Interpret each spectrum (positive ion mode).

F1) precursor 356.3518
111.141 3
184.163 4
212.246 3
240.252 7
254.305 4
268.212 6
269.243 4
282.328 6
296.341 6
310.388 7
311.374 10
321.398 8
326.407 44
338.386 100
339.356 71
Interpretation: Tentative composition C22H46NO2+. tR 2674 s.

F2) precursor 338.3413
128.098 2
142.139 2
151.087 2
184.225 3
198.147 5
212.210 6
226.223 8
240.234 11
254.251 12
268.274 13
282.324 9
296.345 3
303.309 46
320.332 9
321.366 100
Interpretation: Tentative composition C22H44NO+. tR 2677 s.

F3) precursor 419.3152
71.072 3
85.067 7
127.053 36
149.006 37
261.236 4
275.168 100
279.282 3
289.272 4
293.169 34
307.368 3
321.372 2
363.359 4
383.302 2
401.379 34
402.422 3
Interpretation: Tentative composition C26H43O4+. Some main peaks are unassigned, so the spectrum may be mixed. tR 2684 s.

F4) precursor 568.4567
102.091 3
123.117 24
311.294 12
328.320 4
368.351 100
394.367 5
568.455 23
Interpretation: C33H62NO6+; most likely C33H61NO6 as [M+H]+. No structure assigned. tR 2686 s.
Possible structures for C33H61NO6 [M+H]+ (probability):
- CCCCCCCCCCCCCCCCCC(=O)OCCN1C(C)(C)CC(OC(=O)CCC(=O)O)CC1(C)C (in silico): 0.21
- something else: 0.79

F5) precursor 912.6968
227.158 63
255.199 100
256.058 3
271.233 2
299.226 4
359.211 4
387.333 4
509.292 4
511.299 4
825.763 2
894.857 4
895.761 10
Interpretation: Composition C48H98NO14+; not identified further. A better scan would help confirm this. tR 2688 s.

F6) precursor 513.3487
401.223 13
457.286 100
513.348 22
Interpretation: Precursor loses C4H8 to 457.286. Tentative composition C32H50O3P+. tR 2693 s.
Possible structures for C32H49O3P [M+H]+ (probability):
- CC(C)COp1oc2c(C(C)(C)C)cc(C(C)(C)C)cc2c2cc(C(C)(C)C)cc(C(C)(C)C)c2o1: 0.12
- CCCCOp1oc2c(C(C)(C)C)cc(C(C)(C)C)cc2c2cc(C(C)(C)C)cc(C(C)(C)C)c2o1 (in silico): 0.08
- CC(C)COp1oc2c(CC(C)C)cc(CC(C)C)cc2c2cc(CC(C)C)cc(CC(C)C)c2o1: 0.04
- something else: 0.76

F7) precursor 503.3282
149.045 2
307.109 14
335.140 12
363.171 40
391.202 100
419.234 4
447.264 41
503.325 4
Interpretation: Precursor loses C4H8 to 447.264. [M+H]+ of C30H47O4P; a weak lead is bis(2,4-ditert-butylphenyl) ethyl phosphate, CCOP(=O)(Oc1ccc(C(C)(C)C)cc1C(C)(C)C)Oc1ccc(C(C)(C)C)cc1C(C)(C)C or something close to it. Class: Organic phosphoric acids and derivatives. tR 2695 s.
Possible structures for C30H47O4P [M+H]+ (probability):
- bis(2,4-ditert-butylphenyl) ethyl phosphate, CCOP(=O)(Oc1ccc(C(C)(C)C)cc1C(C)(C)C)Oc1ccc(C(C)(C)C)cc1C(C)(C)C: 0.38
- something else: 0.62

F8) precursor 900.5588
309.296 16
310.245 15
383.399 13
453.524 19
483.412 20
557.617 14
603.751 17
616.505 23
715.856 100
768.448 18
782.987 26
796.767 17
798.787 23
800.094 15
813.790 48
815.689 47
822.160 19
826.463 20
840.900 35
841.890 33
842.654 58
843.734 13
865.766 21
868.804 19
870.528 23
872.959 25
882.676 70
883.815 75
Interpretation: Tentative composition C47H83NO13P+. Another ion of the same compound would help confirm this. Some main peaks are unassigned, so the spectrum may be mixed. tR 2700 s.

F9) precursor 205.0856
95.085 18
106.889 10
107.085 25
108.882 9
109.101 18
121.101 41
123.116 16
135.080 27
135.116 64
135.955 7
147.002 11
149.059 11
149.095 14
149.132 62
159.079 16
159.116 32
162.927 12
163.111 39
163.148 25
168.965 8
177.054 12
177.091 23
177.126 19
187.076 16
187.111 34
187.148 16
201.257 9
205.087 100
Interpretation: Precursor loses H2O to 187.076, CO to 177.091, C2H4 to 177.054, CH2O2 to 159.079. Composition C12H13O3+; not identified further. A better scan would help confirm this. tR 2702 s.

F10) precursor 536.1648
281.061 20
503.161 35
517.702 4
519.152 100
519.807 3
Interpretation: Likely siloxane background ion. A better scan would help confirm this. tR 2707 s.

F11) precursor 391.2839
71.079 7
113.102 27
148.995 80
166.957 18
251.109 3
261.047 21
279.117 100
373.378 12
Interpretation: Tentative composition C24H39O4+. A better scan would help confirm this. Some main peaks are unassigned, so the spectrum may be mixed. tR 2718 s.

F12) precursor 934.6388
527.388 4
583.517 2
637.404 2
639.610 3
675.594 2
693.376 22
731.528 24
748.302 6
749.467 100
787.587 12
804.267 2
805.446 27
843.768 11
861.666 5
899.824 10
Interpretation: Tentative composition C56H88NO10+. A better scan would help confirm this. tR 2719 s.

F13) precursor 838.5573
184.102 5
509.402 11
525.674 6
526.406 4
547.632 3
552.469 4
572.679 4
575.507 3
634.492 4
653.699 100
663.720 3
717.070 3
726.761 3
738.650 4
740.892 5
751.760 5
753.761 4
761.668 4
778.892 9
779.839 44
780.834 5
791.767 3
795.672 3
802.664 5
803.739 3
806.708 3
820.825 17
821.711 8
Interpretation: Composition C46H81NO10P+; not identified further. A better scan would help confirm this. Some main peaks are unassigned, so the spectrum may be mixed. tR 2740 s.

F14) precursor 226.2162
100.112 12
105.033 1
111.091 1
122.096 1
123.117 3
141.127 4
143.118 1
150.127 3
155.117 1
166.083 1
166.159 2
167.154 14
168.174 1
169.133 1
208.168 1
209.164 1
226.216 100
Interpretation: Tentative composition C14H28NO+. A better scan would help confirm this. tR 2749 s.

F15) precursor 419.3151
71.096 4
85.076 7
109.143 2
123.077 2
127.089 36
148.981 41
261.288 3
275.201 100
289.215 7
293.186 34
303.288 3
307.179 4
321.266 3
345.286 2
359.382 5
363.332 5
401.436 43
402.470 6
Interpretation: Tentative composition C26H43O4+. tR 2752 s.

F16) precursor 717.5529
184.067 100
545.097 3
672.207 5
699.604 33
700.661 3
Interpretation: Tentative composition C39H78N2O7P+. tR 2761 s.

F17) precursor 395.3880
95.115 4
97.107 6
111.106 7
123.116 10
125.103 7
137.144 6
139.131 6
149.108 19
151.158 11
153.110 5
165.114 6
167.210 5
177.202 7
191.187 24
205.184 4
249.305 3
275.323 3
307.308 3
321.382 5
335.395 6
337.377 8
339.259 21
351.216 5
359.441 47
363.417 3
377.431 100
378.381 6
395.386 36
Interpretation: Composition C26H51O2+; not identified further. A better scan would help confirm this. Some main peaks are unassigned, so the spectrum may be mixed. tR 2764 s.

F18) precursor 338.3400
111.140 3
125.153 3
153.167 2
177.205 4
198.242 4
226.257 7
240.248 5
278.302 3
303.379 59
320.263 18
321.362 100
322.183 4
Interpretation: Tentative composition C22H44NO+. A better scan would help confirm this. Some main peaks are unassigned, so the spectrum may be mixed. tR 2766 s.

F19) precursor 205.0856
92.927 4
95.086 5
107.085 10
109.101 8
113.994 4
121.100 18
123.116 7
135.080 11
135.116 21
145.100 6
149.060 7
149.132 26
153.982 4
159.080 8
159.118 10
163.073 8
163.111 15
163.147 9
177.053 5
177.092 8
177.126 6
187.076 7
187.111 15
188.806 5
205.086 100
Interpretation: Precursor loses H2O to 187.076, CH2O2 to 159.080. Composition C12H13O3+; not identified further. tR 2770 s.

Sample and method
Species: Homo sapiens
Acquired on: LTQ Orbitrap Velos
Method: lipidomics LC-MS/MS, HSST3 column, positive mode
Treatment: icMERS-CoV infection
Material: primary lung fibroblasts
Time: 12 h
Dataset: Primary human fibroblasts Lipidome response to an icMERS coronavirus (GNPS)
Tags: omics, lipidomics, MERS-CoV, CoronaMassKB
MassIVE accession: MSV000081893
